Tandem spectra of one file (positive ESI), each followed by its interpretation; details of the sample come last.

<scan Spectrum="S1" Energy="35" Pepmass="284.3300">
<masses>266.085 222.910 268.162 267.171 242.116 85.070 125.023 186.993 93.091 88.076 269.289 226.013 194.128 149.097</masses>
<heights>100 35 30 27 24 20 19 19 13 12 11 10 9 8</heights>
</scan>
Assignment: Formula: undetermined. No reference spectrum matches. Eluted at 77.3 min.

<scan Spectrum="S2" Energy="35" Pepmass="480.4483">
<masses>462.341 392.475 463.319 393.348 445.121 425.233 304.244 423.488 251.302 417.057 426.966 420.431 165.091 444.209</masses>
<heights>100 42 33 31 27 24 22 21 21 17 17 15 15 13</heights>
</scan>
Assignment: Formula: undetermined. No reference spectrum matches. The spectrum may be mixed. Eluted at 78.2 min.

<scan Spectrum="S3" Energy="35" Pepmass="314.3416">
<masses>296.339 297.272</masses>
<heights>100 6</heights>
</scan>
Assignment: Best ion formula, uncertain: C20H44NO+. This scan alone may not settle the call. Much of the strong signal is not assigned to this ion. Eluted at 78.7 min.

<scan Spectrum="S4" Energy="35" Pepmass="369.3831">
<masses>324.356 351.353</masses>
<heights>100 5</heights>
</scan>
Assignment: Best ion formula, uncertain: C23H49N2O+. Much of the strong signal is not assigned to this ion. Eluted at 79.0 min.

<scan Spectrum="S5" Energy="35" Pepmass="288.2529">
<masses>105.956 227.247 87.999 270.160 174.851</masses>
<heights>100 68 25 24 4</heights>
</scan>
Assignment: Best ion formula, uncertain: C16H34NO3+. Much of the strong signal is not assigned to this ion. Eluted at 79.6 min.

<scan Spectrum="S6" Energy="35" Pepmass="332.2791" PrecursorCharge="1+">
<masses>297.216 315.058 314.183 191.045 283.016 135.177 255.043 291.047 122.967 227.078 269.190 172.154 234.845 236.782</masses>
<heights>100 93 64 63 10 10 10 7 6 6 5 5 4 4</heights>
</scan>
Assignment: Best ion formula, uncertain: C18H38NO4+. Much of the strong signal is not assigned to this ion. Eluted at 80.2 min.

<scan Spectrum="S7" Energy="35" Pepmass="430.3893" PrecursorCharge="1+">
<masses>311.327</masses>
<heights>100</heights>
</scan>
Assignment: Best ion formula, uncertain: C25H52NO4+. This scan alone may not settle the call. Much of the strong signal is not assigned to this ion. Eluted at 80.7 min.

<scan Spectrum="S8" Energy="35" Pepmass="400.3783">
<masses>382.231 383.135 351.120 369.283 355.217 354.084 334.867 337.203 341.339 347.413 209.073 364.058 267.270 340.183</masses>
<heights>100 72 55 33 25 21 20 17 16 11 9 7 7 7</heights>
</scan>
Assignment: Best ion formula, uncertain: C24H50NO3+. This scan alone may not settle the call. Much of the strong signal is not assigned to this ion. Eluted at 82.2 min.

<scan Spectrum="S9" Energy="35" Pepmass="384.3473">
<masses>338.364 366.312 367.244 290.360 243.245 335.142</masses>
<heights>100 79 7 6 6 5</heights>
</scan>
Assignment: Best ion formula, uncertain: C23H46NO3+. Much of the strong signal is not assigned to this ion. Eluted at 85.5 min.

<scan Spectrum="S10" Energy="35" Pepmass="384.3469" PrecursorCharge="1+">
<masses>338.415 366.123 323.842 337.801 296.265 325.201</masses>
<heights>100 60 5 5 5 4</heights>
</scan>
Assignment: Best ion formula, uncertain: C23H46NO3+. Much of the strong signal is not assigned to this ion. Eluted at 86.0 min.

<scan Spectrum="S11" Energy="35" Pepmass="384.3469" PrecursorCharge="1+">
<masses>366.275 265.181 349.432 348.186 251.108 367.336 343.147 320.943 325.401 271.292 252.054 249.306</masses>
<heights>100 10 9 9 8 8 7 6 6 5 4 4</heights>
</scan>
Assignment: Best ion formula, uncertain: C23H46NO3+. Much of the strong signal is not assigned to this ion. Eluted at 86.4 min.

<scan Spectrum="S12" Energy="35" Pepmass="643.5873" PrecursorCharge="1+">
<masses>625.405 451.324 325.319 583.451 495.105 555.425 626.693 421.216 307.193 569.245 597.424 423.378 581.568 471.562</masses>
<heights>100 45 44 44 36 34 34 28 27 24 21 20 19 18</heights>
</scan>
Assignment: Formula: undetermined. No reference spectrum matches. Eluted at 86.5 min.

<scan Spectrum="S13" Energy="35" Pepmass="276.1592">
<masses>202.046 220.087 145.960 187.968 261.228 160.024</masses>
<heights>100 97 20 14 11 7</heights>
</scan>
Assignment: Best ion formula, uncertain: C16H22NO3+. Much of the strong signal is not assigned to this ion. Eluted at 86.8 min.

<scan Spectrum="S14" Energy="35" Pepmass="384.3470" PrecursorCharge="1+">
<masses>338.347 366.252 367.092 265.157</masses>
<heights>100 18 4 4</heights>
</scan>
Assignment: Best ion formula, uncertain: C23H46NO3+. Eluted at 87.2 min.

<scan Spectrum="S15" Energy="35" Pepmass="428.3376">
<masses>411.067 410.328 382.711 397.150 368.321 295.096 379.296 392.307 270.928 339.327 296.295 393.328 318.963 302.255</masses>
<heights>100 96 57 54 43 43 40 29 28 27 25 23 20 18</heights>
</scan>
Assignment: Best ion formula, uncertain: C24H46NO5+. Much of the strong signal is not assigned to this ion. Eluted at 87.5 min.

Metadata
MS platform: LTQ-FT (Thermo Fisher Scientific)
This injection: blank injection
Study: LC-MS analysis of parsley
